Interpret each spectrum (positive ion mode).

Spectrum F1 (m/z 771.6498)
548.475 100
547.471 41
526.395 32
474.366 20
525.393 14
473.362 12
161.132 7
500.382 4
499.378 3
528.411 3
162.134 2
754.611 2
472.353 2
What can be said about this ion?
Best ion formula, uncertain: C49H87O6+. Observed at 8.9 min.

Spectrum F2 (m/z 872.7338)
872.733 100 <C54H98NO7+ precursor>
855.707 96 <C54H95O7+ loss of NH3>
575.472 35 <C36H63O5+>
573.451 34 <C36H61O5+>
561.486 23 <C36H65O4+>
613.479 22 <C39H65O5+>
599.493 18
603.536 11 <C39H71O4+>
277.216 7 <C18H29O2+>
587.468 7 <C37H63O5+>
854.732 6 <C54H96NO6+ loss of H2O>
577.510 6
837.693 6 <C54H93O6+ loss of H2O + NH3>
601.487 5 <C38H65O5+>
578.522 4
616.499 4 <C38H66NO5+>
615.492 4
521.451 3
Which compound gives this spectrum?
Ion C54H98NO7+, likely [M+NH4]+ of C54H94O7; structure open. Class: Glycerolipids. Estimated probability 0.91. Observed at 8.9 min.

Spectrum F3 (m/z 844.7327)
588.469 100
550.491 95
549.488 74 <C35H65O4+>
616.500 67 <C38H66NO5+>
590.487 60
827.704 56
562.455 50
587.465 39 <C37H63O5+>
277.215 29 <C18H29O2+>
589.481 29 <C37H65O5+>
561.448 27 <C35H61O5+>
615.494 24
573.489 20 <C37H65O4+>
278.221 15
179.142 15 <C12H19O+>
571.468 11
577.523 10 <C37H69O4+>
545.419 8 <C34H57O5+>
Which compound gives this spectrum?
Composition C53H98NO6+; not identified further. Class: Glycerolipids. Estimated probability 0.94. Observed at 8.9 min.

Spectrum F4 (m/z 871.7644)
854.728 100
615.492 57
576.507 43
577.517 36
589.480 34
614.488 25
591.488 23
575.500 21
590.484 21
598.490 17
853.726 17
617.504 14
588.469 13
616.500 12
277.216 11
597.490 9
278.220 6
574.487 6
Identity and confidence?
Best ion formula, uncertain: C55H100NO6+. The selected precursor is its M+1 isotope peak. Estimated probability 0.67. Observed at 9.0 min.

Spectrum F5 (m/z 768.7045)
768.711 100 <C47H94NO6+ precursor>
102.129 51
495.408 17
88.113 10
627.514 7
467.370 6
579.513 6
565.567 6
551.506 6 <C35H67O4+>
627.547 5
751.713 5
468.375 5
495.353 5
621.548 5
579.538 5 <C37H71O4+>
523.455 4
494.380 4
486.372 3
What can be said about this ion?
Best ion formula, uncertain: C47H94NO6+. Class: Glycerolipids. Estimated probability 0.76. Observed at 9.0 min.

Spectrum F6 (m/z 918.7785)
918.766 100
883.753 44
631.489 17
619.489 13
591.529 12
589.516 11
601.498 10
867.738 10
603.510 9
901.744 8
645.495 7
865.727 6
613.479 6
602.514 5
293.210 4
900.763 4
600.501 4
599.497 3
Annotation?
Best ion formula, uncertain: C56H104NO8+. A better scan would help confirm this. Observed at 9.0 min.

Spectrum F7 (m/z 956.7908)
956.796 100 <C59H106NO8+ precursor>
921.749 22 <C59H101O7+ loss of H2O + NH3>
905.754 20
657.505 9 <C41H69O6+>
903.740 9 <C59H99O6+ loss of 2 H2O + NH3>
601.516 9 <C39H69O4+>
603.531 9 <C39H71O4+>
639.497 7 <C41H67O5+>
629.547 7 <C41H73O4+>
938.781 6 <C59H104NO7+ loss of H2O>
88.114 6
627.532 5 <C41H71O4+>
631.493 5 <C39H67O6+>
939.761 5 <C59H103O8+ loss of NH3>
659.519 5
641.511 5 <C41H69O5+>
665.512 5
629.472 5
Which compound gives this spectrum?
Best ion formula, uncertain: C59H106NO8+. Estimated probability 0.45. Observed at 9.0 min.

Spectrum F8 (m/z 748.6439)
748.643 100 <C46H86NO6+ precursor>
451.378 27 <C28H51O4+>
573.487 19 <C37H65O4+>
477.394 17 <C30H53O4+>
547.470 7 <C35H63O4+>
561.488 7 <C36H65O4+>
489.393 6 <C31H53O4+>
449.363 6 <C28H49O4+>
475.376 6 <C30H51O4+>
731.613 6
601.520 6 <C39H69O4+>
575.505 5 <C37H67O4+>
453.395 5 <C28H53O4+>
503.407 4 <C32H55O4+>
533.456 4 <C34H61O4+>
531.440 4 <C34H59O4+>
519.442 4 <C33H59O4+>
545.454 3 <C35H61O4+>
Which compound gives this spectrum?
Best ion formula, uncertain: C46H86NO6+. Class: Glycerolipids. Estimated probability 0.89. Observed at 9.0 min.

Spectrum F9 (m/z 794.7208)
794.719 100 <C49H96NO6+ precursor>
102.128 33
577.518 10 <C37H69O4+>
523.470 8 <C33H63O4+>
575.503 5
495.397 4
495.370 3
521.415 3
576.513 3
88.114 3
521.374 2
494.392 2
605.532 2
521.454 2 <C33H61O4+>
521.437 2
493.397 2
777.618 1
74.098 1
Best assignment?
Best ion formula, uncertain: C49H96NO6+. Class: Glycerolipids. Estimated probability 0.74. Observed at 9.1 min.

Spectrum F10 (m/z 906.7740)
615.496 100
577.516 97 <C37H69O4+>
589.480 76 <C37H65O5+>
855.740 64
871.734 52 <C55H99O7+ loss of H2O + NH3>
906.770 47 <C55H104NO8+ precursor>
599.502 32
853.725 29 <C55H97O6+ loss of 2 H2O + NH3>
888.762 25 <C55H102NO7+ loss of H2O>
573.486 23 <C37H65O4+>
277.216 20 <C18H29O2+>
837.732 10
261.222 10 <C18H29O+>
771.649 8
633.509 7 <C39H69O6+>
313.274 6 <C19H37O3+>
575.502 6 <C37H67O4+>
731.616 6 <C46H83O6+>
Best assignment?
Composition C55H104NO8+; not identified further. Class: Glycerolipids. Estimated probability 1.00. Observed at 9.1 min.

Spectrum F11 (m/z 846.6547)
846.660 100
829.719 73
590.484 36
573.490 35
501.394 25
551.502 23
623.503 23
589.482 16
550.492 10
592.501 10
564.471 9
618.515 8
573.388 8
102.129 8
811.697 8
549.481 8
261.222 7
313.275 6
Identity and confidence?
Low-mass fragments fit 102.129 C6H16N+. Observed at 9.1 min.

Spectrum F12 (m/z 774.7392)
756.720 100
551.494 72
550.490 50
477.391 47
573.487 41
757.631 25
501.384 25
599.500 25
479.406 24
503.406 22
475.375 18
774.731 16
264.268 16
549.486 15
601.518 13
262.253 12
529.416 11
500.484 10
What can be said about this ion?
Best ion formula, uncertain: C50H96NO4+. A better scan would help confirm this. Observed at 9.2 min.

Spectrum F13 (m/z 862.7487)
589.480 100 <C37H65O5+>
862.743 73 <C53H100NO7+ precursor>
845.719 52 <C53H97O7+ loss of NH3>
563.465 51 <C35H63O5+>
549.487 41 <C35H65O4+>
591.496 35 <C37H67O5+>
575.502 32 <C37H67O4+>
617.513 26 <C39H69O5+>
565.481 20 <C35H65O5+>
577.518 17 <C37H69O4+>
551.501 10 <C35H67O4+>
603.531 7 <C39H71O4+>
547.471 6 <C35H63O4+>
827.705 3
517.423 3
279.231 3
277.216 3
561.445 2
Identity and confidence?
Ion C53H100NO7+, likely [M+NH4]+ of C53H96O7; structure open. Class: Glycerolipids. Estimated probability 0.99. Observed at 9.2 min.

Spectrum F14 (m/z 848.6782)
848.681 100 <C54H90NO6+ precursor>
625.519 34 <C41H69O4+>
575.487 27 <C40H63O2+>
831.699 14
501.394 12 <C32H53O4+>
549.483 10
575.405 10
589.483 9 <C37H65O5+>
577.514 8
603.522 6
831.665 5
591.483 5 <C40H63O3+>
161.132 4 <C12H17+>
551.505 4 <C35H67O4+>
551.480 3 <C38H63O2+>
590.490 3
592.490 3 <C36H66NO5+>
537.491 2
Identity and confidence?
Best ion formula, uncertain: C54H90NO6+. Observed at 9.2 min.

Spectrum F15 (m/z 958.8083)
958.820 100 <C59H108NO8+ precursor>
923.767 19 <C59H103O7+ loss of H2O + NH3>
907.773 18
659.523 13 <C41H71O6+>
631.492 12 <C39H67O6+>
641.513 10 <C41H69O5+>
603.532 9 <C39H71O4+>
88.113 8
631.563 8 <C41H75O4+>
905.757 8 <C59H101O6+ loss of 2 H2O + NH3>
629.549 7 <C41H73O4+>
940.795 5 <C59H106NO7+ loss of H2O>
941.777 5 <C59H105O8+ loss of NH3>
613.483 4 <C39H65O5+>
643.526 3 <C41H71O5+>
625.516 3 <C41H69O4+>
293.212 3 <C18H29O3+>
605.546 2 <C39H73O4+>
What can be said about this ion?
Best ion formula, uncertain: C59H108NO8+. Estimated probability 0.72. Observed at 9.2 min.

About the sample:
Organism: Homo sapiens
Dose: 1 uM
Material: white adipose tissue
Method: positive ion mode
Time: 7 days
Title: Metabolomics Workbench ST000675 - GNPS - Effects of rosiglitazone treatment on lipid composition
